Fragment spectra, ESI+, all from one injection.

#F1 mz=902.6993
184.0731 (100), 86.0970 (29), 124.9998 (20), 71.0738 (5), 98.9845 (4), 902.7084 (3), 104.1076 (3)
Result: Ion C54H97NO7P+, likely [M+H]+ of C54H96NO7P; structure open. RT 826 s. Collision energy 40.

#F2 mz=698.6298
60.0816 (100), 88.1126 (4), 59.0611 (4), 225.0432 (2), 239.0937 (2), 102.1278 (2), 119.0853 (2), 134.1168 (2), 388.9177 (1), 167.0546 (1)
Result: Fragments with one fitting formula: 60.0816 C3H10N+. Tentative formulas, best first: C42H84NO6+ (score 0.82, explains 66%). RT 857 s. Collision energy 40.

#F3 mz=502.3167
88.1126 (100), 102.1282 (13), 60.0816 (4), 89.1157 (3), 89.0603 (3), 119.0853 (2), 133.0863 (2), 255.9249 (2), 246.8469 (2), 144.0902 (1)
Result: Ion formula probably C29H44NO6+. The call may need more than this one scan. RT 871 s. Collision energy 40.

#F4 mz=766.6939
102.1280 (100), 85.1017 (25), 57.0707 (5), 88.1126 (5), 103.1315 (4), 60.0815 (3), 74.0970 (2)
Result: Fragments with one fitting formula: 102.1280 C6H16N+, 85.1017 C6H13+, 57.0707 C4H9+. RT 859 s. Collision energy 40.

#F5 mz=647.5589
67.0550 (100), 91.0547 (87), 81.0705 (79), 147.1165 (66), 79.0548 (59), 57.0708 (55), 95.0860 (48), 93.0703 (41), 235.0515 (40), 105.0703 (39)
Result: Ion formula probably C39H76NaO5+. The spectrum may be mixed. RT 872 s. Collision energy 40.

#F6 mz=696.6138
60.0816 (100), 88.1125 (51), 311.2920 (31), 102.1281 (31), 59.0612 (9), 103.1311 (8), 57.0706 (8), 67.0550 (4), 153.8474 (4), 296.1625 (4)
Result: Fragments with one fitting formula: 102.1281 C6H16N+, 88.1125 C5H14N+, 60.0816 C3H10N+. RT 828 s. Collision energy 40.

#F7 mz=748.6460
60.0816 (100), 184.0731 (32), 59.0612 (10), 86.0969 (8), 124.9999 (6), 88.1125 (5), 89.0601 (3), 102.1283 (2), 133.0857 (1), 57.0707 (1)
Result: Fragments with one fitting formula: 86.0969 C5H12N+, 60.0816 C3H10N+, 59.0612 C2H7N2+. RT 836 s. Collision energy 40.

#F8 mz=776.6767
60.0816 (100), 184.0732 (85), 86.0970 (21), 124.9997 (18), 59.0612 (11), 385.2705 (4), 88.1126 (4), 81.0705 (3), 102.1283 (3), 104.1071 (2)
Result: Fragments with one fitting formula: 86.0970 C5H12N+, 60.0816 C3H10N+, 59.0612 C2H7N2+. RT 861 s. Collision energy 40.

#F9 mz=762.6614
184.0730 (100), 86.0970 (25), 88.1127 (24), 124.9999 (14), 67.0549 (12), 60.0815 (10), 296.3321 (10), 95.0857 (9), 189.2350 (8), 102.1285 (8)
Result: Fragments with one fitting formula: 88.1127 C5H14N+, 86.0970 C5H12N+, 67.0549 C5H7+. RT 863 s. Collision energy 40.

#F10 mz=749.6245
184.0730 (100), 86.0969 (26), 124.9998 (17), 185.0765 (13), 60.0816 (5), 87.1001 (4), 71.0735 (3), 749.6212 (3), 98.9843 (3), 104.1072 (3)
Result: [M+H]+ of PC O-34:0, C42H86NO7P. What was isolated is the M+1 isotope of that ion. RT 810 s. Collision energy 40.

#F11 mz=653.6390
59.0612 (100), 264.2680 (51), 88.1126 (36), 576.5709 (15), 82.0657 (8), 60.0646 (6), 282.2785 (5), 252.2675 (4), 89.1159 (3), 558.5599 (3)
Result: Fragments with one fitting formula: 88.1126 C5H14N+, 82.0657 C5H8N+, 59.0612 C2H7N2+. The spectrum may be mixed. RT 814 s. Collision energy 40.

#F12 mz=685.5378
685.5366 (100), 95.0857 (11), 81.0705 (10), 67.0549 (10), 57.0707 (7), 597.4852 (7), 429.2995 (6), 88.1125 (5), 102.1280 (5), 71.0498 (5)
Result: Ion formula probably C41H74NaO6+. RT 834 s. Collision energy 40.

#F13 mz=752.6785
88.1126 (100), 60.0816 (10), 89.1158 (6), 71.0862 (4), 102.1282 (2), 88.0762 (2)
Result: Ion formula probably C46H90NO6+. RT 859 s. Collision energy 40.

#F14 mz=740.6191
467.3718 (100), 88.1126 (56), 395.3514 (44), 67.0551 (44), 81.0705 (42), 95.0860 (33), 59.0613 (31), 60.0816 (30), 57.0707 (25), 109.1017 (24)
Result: Fragments with one fitting formula: 88.1126 C5H14N+, 81.0705 C6H9+, 67.0551 C5H7+. RT 834 s. Collision energy 40.

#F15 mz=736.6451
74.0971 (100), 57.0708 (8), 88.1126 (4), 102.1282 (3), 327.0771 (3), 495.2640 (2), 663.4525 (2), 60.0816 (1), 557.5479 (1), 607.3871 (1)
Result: Ion formula probably C45H86NO6+. RT 834 s. Collision energy 40.

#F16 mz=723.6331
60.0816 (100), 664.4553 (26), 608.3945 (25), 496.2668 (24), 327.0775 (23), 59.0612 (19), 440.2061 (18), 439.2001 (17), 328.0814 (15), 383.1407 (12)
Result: Fragments with one fitting formula: 60.0816 C3H10N+, 59.0612 C2H7N2+. RT 836 s. Collision energy 40.

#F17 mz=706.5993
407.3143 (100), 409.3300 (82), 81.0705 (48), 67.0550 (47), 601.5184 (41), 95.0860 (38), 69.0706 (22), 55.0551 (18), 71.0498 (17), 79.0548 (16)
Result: Peaks explained: 81.0705 C6H9+, 67.0550 C5H7+. Ion formula C43H80NO6+; adduct and structure open. RT 835 s. Collision energy 40.

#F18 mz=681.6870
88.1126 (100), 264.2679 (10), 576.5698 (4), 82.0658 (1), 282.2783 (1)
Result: Fragments with one fitting formula: 88.1126 C5H14N+. Tentative formulas, best first: C43H89N2O3+ (score 0.56, explains 83%). The first would be C43H88N2O3 as [M+H]+. RT 813 s. Collision energy 40.

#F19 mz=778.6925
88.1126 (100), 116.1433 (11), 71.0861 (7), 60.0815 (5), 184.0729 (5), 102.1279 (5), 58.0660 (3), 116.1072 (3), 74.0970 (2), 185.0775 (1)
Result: Ion formula probably C48H92NO6+. A better scan would help confirm this. RT 860 s. Collision energy 40.

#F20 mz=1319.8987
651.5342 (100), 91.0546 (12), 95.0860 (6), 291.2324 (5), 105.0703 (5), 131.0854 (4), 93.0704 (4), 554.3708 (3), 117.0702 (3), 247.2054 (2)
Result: Fragments with one fitting formula: 95.0860 C7H11+, 91.0546 C7H7+. RT 814 s. Collision energy 40.

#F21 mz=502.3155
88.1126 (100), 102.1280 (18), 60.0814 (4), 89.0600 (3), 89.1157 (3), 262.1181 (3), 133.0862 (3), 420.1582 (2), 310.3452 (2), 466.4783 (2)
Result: Fragments with one fitting formula: 102.1280 C6H16N+, 88.1126 C5H14N+. Tentative formulas, best first: C29H44NO6+ (score 0.59, explains 68%). RT 839 s. Collision energy 40.

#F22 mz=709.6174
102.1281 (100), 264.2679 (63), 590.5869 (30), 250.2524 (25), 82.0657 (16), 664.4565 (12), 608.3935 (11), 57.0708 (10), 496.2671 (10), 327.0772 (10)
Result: Fragments with one fitting formula: 102.1281 C6H16N+, 82.0657 C5H8N+, 57.0708 C4H9+. The spectrum may be mixed. RT 834 s. Collision energy 40.

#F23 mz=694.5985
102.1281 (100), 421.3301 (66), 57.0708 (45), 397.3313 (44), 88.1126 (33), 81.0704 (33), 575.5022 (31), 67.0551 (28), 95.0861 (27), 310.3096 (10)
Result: Ion formula C42H80NO6+; adduct and structure open. A better scan would help confirm this. RT 847 s. Collision energy 40.

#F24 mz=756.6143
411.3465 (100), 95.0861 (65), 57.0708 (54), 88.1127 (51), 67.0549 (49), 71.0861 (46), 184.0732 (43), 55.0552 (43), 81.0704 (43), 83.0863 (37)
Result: Fragments with one fitting formula: 95.0861 C7H11+, 88.1127 C5H14N+, 57.0708 C4H9+. Tentative formulas, best first: C47H82NO6+ (score 0.47, explains 79%). RT 843 s. Collision energy 40.

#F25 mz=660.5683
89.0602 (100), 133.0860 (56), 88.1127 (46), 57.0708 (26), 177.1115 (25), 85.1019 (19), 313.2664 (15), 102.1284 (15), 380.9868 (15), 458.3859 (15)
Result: Tentatively the lipid Cer 40:1;O2 (C40H79NO3, [M+K]+). This ion alone may not settle the call. RT 851 s. Collision energy 40.

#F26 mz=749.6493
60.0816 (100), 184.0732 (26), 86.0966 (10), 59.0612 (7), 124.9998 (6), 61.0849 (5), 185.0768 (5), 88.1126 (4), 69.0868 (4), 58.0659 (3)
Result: Fragments with one fitting formula: 86.0966 C5H12N+, 60.0816 C3H10N+, 59.0612 C2H7N2+. RT 836 s. Collision energy 40.

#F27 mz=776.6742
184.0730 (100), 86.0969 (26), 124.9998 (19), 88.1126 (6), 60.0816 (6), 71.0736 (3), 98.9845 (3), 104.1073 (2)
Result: Fragments with one fitting formula: 88.1126 C5H14N+, 86.0969 C5H12N+, 60.0816 C3H10N+. The spectrum may be mixed. RT 836 s. Collision energy 40.

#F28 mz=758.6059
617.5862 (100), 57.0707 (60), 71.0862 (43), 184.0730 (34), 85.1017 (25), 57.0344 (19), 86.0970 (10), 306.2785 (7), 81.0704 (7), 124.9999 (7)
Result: Fragments with one fitting formula: 85.1017 C6H13+, 71.0862 C5H11+, 57.0707 C4H9+. Tentative formulas, best first: C43H85NO7P+ (score 0.85, explains 100%); C50H80NO4+ (score 0.14, explains 93%). The first would be C43H84NO7P as [M+H]+. RT 815 s. Collision energy 40.

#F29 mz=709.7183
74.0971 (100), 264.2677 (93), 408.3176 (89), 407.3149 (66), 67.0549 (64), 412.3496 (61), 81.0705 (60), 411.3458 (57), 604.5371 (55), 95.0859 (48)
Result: Fragments with one fitting formula: 81.0705 C6H9+, 74.0971 C4H12N+, 67.0549 C5H7+. The spectrum may be mixed. RT 866 s. Collision energy 40.

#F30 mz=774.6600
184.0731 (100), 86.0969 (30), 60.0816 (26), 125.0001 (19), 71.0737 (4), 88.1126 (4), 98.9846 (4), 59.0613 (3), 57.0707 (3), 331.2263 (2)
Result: Fragments with one fitting formula: 86.0969 C5H12N+, 60.0816 C3H10N+. RT 838 s. Collision energy 40.

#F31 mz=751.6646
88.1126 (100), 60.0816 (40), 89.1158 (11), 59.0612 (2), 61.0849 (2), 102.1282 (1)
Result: Fragments with one fitting formula: 88.1126 C5H14N+, 60.0816 C3H10N+. RT 861 s. Collision energy 40.

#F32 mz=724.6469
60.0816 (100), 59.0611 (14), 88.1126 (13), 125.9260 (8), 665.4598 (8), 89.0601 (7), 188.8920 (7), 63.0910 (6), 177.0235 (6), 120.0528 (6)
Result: Fragments with one fitting formula: 88.1126 C5H14N+, 60.0816 C3H10N+, 59.0611 C2H7N2+. RT 855 s. Collision energy 40.

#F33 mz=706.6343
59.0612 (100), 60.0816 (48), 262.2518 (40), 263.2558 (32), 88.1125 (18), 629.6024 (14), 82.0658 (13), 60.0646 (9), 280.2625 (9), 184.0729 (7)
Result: Fragments with one fitting formula: 88.1125 C5H14N+, 60.0816 C3H10N+, 59.0612 C2H7N2+. RT 818 s. Collision energy 40.

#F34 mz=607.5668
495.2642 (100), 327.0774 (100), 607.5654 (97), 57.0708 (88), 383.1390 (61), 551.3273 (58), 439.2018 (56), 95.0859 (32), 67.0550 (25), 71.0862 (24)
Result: Ion formula C39H75O4+; adduct and structure open. A better scan would help confirm this. RT 872 s. Collision energy 40.

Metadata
Organism: Mus musculus
MS platform: Thermo Q Exactive Plus Orbitrap
Run details: material: heart; time: 2 weeks post-surgery; genotype: Fgf21 floxed control (wild type); treatment: sham surgery (control); method: positive ion mode, reversed phase C18; sample source: Heart
Data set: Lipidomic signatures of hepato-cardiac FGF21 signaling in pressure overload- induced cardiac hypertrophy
